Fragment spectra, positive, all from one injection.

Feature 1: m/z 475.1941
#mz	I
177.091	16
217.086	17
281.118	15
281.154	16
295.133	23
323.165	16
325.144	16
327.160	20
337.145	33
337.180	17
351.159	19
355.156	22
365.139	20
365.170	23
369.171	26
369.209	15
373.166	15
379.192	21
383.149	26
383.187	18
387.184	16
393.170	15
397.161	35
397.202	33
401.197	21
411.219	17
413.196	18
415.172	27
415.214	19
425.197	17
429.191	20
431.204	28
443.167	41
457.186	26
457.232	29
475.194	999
Tentative composition C25H31O9+. A better scan would help confirm this. Eluted at 432 s.

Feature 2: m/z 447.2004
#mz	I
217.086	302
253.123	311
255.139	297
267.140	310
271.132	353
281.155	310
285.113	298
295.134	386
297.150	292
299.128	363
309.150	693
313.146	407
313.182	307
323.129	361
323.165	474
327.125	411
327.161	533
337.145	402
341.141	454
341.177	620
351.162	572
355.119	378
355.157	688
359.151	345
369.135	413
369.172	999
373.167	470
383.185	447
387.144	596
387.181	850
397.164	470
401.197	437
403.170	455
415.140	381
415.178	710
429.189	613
Tentative composition C24H31O8+. A better scan would help confirm this. Eluted at 419 s.

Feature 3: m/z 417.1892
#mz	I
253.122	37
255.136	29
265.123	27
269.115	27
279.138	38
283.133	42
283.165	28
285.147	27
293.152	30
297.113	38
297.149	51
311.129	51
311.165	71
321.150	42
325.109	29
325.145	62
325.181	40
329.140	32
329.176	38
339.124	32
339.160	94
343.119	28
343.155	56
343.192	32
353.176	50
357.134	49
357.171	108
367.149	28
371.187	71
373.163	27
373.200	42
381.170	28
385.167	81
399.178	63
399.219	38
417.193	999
Precursor loses H2O to 399.178, C5H8O4 to 285.147, C6H10O5 to 255.136. Eluted at 430 s.

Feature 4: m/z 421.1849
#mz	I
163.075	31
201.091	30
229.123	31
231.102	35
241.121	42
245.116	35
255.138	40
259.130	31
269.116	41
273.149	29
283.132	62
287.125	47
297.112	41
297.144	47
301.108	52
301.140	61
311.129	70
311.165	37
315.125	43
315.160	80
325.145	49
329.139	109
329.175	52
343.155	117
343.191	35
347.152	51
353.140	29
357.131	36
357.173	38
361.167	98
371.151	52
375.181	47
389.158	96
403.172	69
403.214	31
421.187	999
Precursor loses CH4O to 389.158, C6H12O6 to 241.121. Eluted at 425 s.

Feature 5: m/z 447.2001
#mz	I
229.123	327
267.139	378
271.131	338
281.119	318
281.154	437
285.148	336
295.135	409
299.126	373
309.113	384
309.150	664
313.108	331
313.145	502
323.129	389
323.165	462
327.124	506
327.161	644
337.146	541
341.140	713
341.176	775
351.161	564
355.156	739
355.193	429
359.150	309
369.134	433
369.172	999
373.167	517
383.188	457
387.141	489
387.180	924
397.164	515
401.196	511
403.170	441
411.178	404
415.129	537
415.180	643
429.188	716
Tentative composition C24H31O8+. A better scan would help confirm this. Eluted at 418 s.

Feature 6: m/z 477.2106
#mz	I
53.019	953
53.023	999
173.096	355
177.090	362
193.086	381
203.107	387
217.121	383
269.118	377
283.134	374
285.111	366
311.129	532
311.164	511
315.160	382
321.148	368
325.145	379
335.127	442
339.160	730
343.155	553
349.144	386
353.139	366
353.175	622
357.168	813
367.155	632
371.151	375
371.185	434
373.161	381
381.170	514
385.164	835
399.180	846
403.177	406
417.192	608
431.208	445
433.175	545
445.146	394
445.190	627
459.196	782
Ion formula C25H33O9+; adduct and structure open. A better scan would help confirm this. Eluted at 436 s.

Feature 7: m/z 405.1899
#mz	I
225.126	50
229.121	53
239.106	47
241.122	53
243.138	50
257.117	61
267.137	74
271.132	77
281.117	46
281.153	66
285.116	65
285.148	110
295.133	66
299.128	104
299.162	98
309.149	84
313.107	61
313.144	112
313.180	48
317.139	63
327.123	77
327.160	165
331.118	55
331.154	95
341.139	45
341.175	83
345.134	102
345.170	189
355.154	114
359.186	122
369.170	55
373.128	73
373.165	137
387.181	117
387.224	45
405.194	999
Precursor loses C6H12O6 to 225.126. Eluted at 425 s.

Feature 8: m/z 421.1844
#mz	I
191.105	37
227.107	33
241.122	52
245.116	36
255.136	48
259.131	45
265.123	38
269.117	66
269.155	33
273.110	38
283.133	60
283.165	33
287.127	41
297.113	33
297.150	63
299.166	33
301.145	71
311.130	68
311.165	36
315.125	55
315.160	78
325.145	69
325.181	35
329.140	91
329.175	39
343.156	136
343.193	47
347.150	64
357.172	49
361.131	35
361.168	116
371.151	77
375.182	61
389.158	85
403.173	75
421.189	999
Precursor loses H2O to 403.173, CH4O to 389.158, C6H10O5 to 259.131, C6H12O6 to 241.122. Eluted at 414 s.

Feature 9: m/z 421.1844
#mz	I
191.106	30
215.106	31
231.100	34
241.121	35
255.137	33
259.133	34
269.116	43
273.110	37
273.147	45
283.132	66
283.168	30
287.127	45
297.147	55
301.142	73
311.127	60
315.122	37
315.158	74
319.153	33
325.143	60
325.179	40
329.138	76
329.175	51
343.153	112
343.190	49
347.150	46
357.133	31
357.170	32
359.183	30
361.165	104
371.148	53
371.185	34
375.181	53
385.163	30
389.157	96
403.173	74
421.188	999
Precursor loses H2O to 403.173, CH4O to 389.157, 2 H2O to 385.163, C6H12O6 to 241.121. Eluted at 427 s.

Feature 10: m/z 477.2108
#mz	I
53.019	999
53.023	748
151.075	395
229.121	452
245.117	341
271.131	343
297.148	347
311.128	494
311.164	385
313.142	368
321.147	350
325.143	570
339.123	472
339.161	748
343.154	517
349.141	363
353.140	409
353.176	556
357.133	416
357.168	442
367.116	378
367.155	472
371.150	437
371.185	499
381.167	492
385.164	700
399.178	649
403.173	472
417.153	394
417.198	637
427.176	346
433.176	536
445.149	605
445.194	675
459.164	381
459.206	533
Ion formula C25H33O9+; adduct and structure open. A better scan would help confirm this. Eluted at 416 s.

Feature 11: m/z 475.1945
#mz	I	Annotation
177.091	16	C11H13O2+
189.090	16	C12H13O2+
255.138	16
281.117	18	C18H17O3+ loss of C7H14O6
283.133	15
295.132	21	C19H19O3+ loss of C6H12O6
297.148	15	C19H21O3+ loss of C6H10O6
309.150	20
313.144	19
323.127	22	C20H19O4+ loss of C5H12O5
323.163	20	C21H23O3+ loss of C4H8O6
327.159	16
337.144	25
337.179	19	C22H25O3+ loss of C3H6O6
341.139	18
351.160	20
355.154	32	C21H23O5+ loss of C4H8O4
365.138	30
365.175	16	C23H25O4+ loss of C2H6O5
369.171	28
379.153	16	C23H23O5+ loss of C2H8O4
379.192	18
383.147	25	C22H23O6+ loss of C3H8O3
383.185	21	C23H27O5+ loss of C2H4O4
397.164	30	C23H25O6+ loss of C2H6O3
397.203	21
413.196	17
415.172	25	C23H27O7+ loss of C2H4O2
415.212	16
429.190	15	C24H29O7+ loss of CH2O2
431.167	15	C23H27O8+ loss of C2H4O
431.205	22	C24H31O7+ loss of CO2
443.168	38	C24H27O8+ loss of CH4O
457.179	42
457.231	21
475.197	999	C25H31O9+ precursor
Tentative composition C25H31O9+. Another ion of the same compound would help confirm this. Eluted at 415 s.

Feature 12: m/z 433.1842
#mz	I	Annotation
267.137	26	C18H19O2+ loss of C5H10O6
281.119	29
281.153	25	C19H21O2+ loss of C4H8O6
285.148	24	C18H21O3+ loss of C5H8O5
295.132	34	C19H19O3+ loss of C4H10O5
295.165	31
299.129	23
299.164	24	C19H23O3+ loss of C4H6O5
309.147	26	C20H21O3+ loss of C3H8O5
311.163	21	C20H23O3+ loss of C3H6O5
313.143	45	C19H21O4+ loss of C4H8O4
323.127	36	C20H19O4+ loss of C3H10O4
323.163	27	C21H23O3+ loss of C2H6O5
327.123	24
327.159	47	C20H23O4+ loss of C3H6O4
337.143	37	C21H21O4+ loss of C2H8O4
337.179	24	C22H25O3+ loss of CH4O5
341.139	44
341.174	39	C21H25O4+ loss of C2H4O4
345.171	24
355.153	70	C21H23O5+ loss of C2H6O3
355.191	36
359.148	39	C20H23O6+ loss of C3H6O2
369.171	28
369.206	26
373.164	73	C21H25O6+ loss of C2H4O2
373.202	26
383.148	29	C22H23O6+ loss of CH6O2
383.187	22
387.178	47	C22H27O6+ loss of CH2O2
387.224	21
389.194	34	C22H29O6+ loss of CO2
401.157	67	C22H25O7+ loss of CH4O
415.170	62
415.222	28
433.185	999	C23H29O8+ precursor
C23H29O8+; most likely C23H28O8 as [M+H]+. No structure assigned. Eluted at 421 s.

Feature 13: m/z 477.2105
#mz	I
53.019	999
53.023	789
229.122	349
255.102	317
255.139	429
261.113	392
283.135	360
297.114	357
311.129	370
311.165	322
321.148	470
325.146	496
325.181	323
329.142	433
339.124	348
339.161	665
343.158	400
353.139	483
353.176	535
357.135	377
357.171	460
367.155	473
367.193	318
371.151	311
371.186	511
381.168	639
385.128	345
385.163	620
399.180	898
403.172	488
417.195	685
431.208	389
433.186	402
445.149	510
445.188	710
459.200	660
Ion formula C25H33O9+; adduct and structure open. A better scan would help confirm this. Eluted at 426 s.

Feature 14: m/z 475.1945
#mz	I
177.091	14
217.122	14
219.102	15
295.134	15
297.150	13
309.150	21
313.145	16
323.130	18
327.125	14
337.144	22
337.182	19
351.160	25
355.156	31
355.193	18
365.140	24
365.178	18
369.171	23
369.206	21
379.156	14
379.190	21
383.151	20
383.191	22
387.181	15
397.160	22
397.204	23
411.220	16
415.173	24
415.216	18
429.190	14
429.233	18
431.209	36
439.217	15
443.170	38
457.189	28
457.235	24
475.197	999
Tentative composition C25H31O9+. A better scan would help confirm this. Eluted at 421 s.

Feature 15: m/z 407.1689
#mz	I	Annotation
217.085	30	C13H13O3+ loss of C8H14O5
227.106	37	C15H15O2+ loss of C6H12O6
241.122	43	C16H17O2+ loss of C5H10O6
245.115	29
255.101	41	C16H15O3+ loss of C5H12O5
255.138	47	C17H19O2+ loss of C4H8O6
259.130	43
269.115	62	C17H17O3+ loss of C4H10O5
269.153	29	C18H21O2+ loss of C3H6O6
273.109	31
283.132	55	C18H19O3+ loss of C3H8O5
287.127	66	C17H19O4+ loss of C4H8O4
297.113	48
297.142	41
301.143	67	C18H21O4+ loss of C3H6O4
301.179	33	C19H25O3+ loss of C2H2O5
311.131	42
311.160	44
315.122	70	C18H19O5+ loss of C3H8O3
315.159	55	C19H23O4+ loss of C2H4O4
329.139	101
329.174	68	C20H25O4+ loss of CH2O4
333.134	52
339.159	30
343.154	50
343.191	34
347.148	86	C19H23O6+ loss of C2H4O2
347.190	35
357.133	50	C20H21O6+ loss of CH6O2
357.170	32
361.166	49
361.202	30
375.144	93
389.156	63
389.199	39
407.167	999	C21H27O8+ precursor
C21H27O8+; most likely C21H26O8 as [M+H]+. No structure assigned. Eluted at 411 s.

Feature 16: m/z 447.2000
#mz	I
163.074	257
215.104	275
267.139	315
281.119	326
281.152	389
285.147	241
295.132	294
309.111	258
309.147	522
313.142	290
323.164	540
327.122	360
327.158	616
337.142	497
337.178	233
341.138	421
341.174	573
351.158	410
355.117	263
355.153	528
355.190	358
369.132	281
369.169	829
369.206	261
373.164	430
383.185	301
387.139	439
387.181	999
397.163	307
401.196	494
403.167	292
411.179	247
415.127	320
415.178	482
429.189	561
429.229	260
Precursor loses H2O to 429.189, 2 H2O to 411.179, CH2O2 + H2O to 383.185, C6H10O5 to 285.147. Eluted at 434 s.

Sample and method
Source given for the study: environmental samples
Instrument: Q Exactive
Setting: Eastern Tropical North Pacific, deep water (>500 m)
Material: deep seawater dissolved organic matter
Dataset: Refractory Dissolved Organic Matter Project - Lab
Keywords: dissolved organic matter
